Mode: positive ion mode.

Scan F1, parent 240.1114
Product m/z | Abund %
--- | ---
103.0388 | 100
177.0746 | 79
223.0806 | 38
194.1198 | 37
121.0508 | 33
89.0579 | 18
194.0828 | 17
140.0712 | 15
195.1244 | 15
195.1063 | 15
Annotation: Small ions: 103.0388 C4H7O3+. RT = 0.7 min

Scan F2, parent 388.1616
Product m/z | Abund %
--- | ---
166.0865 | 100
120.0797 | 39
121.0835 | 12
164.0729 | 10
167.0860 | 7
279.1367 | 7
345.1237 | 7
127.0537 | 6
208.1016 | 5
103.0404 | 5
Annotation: Small ions: 127.0537 C10H7+, 120.0797 C8H10N+. Possible markers: 120.0797 (phenylalanine immonium). RT = 0.7 min

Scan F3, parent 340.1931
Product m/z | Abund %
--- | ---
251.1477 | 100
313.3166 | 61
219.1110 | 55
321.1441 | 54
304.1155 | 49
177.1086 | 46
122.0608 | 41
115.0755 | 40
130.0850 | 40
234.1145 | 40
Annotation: Small ions: 122.0608 C7H8NO+, 115.0755 C6H11O2+. RT = 2.0 min

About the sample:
Source: Homo sapiens
Acquired on: maXis
Study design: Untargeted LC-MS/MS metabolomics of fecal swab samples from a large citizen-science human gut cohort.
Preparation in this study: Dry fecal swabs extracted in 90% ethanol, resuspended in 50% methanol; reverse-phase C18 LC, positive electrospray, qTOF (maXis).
Clinical group: unhealthy (not otherwise specified)
Extract: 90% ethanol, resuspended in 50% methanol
Material: feces
Project: AmericanGut3K dataset
